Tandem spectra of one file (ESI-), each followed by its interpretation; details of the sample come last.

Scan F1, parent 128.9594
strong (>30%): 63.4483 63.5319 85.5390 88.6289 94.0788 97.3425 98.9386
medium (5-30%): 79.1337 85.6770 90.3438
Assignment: Likely inorganic or metal-containing ion. This scan alone may not settle the call. Confidence 0.78. Retention time: 742 s. CE 35.

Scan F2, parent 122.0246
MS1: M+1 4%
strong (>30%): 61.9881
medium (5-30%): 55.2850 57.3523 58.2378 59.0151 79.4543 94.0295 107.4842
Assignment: The ion is C6H4NO2-. Much of the strong signal is not assigned to this ion. Retention time: 745 s. CE 35.

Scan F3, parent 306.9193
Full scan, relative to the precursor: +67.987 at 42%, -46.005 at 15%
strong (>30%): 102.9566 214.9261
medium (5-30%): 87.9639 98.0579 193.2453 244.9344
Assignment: Likely inorganic or metal-containing ion. Confidence 0.65. Retention time: 746 s. CE 35.

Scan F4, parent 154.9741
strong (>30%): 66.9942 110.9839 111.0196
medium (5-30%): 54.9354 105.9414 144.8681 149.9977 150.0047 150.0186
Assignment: Precursor loses CO2 to 110.9839. No confident formula. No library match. The spectrum may be mixed. Retention time: 746 s. CE 35.

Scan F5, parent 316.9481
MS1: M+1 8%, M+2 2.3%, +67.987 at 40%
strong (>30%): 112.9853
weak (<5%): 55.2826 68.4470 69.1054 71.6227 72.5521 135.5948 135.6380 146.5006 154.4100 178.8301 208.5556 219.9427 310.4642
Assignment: Likely inorganic or metal-containing ion. This scan alone may not settle the call. Confidence 0.78. Retention time: 747 s. CE 35.

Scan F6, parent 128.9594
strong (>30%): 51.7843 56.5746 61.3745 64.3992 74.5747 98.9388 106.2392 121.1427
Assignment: Likely inorganic or metal-containing ion. This scan alone may not settle the call. Confidence 0.78. Retention time: 748 s. CE 35.

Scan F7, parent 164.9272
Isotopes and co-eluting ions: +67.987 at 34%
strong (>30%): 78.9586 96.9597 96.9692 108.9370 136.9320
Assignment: Likely inorganic or metal-containing ion. Confidence 0.80. Retention time: 748 s. CE 35.

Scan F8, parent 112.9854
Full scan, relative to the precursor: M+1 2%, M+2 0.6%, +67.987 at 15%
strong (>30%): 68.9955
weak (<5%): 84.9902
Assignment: Likely Trifluoroacetic acid, O=C(O)C(F)(F)F (C2HF3O2, [M-H]-). Likely class: Carboxylic acids and derivatives. Confidence 0.81. Retention time: 750 s. CE 35.
Fragment ions: 68.9955 CF3-
Candidates for C2HF3O2 [M-H]-, with the chance of each: Trifluoroacetic acid, O=C(O)C(F)(F)F, p=81%; other, p=19%

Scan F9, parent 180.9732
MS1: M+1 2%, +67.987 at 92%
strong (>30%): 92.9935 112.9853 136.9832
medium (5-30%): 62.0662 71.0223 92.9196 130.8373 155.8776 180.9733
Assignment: [M-H+HCOONa]- of C2HF3O2; best candidate, uncertain: Trifluoroacetic acid, O=C(O)C(F)(F)F. Another ion of the same compound would help confirm this. Confidence 0.66. Retention time: 750 s. CE 35.
Fragment ions: 180.9733 C3HF3NaO4- (precursor); 136.9832 C2HF3NaO2-; 112.9853 C2F3O2-

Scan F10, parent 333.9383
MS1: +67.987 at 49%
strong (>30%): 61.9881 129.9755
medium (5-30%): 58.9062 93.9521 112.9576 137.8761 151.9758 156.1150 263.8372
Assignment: Reads as salt cluster ion (C4NO7F6Na2-). Confidence 0.97. Retention time: 751 s. CE 35.

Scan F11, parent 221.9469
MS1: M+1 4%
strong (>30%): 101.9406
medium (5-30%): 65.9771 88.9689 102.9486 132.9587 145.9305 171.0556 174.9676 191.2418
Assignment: Likely inorganic or metal-containing ion. Confidence 0.80. Retention time: 753 s. CE 35.

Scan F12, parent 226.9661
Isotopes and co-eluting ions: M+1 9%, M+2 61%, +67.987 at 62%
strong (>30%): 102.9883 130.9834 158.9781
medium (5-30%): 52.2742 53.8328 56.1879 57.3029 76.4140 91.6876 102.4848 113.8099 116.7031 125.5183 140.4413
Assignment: Likely inorganic or metal-containing ion. This scan alone may not settle the call. Confidence 0.78. Retention time: 754 s. CE 35.

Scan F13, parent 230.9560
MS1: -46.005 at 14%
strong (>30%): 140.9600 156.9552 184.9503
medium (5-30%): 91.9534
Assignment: Likely inorganic or metal-containing ion. This scan alone may not settle the call. Confidence 0.76. Retention time: 755 s. CE 35.

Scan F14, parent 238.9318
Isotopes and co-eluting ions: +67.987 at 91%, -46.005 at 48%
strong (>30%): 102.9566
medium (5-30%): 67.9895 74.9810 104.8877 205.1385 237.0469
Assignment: Likely inorganic or metal-containing ion. This scan alone may not settle the call. Confidence 0.78. Retention time: 755 s. CE 35.

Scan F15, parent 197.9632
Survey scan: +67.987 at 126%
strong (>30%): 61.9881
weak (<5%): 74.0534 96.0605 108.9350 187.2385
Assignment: Formula candidates: C4H5ClNO4S-, score 0.22. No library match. Retention time: 755 s. CE 35.

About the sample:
Source: Vibrio cholerae
Acquired on: Thermo Fusion Orbitrap
Material: bacterial cells
Method: rp neg
Strain: N16961 background
Sample: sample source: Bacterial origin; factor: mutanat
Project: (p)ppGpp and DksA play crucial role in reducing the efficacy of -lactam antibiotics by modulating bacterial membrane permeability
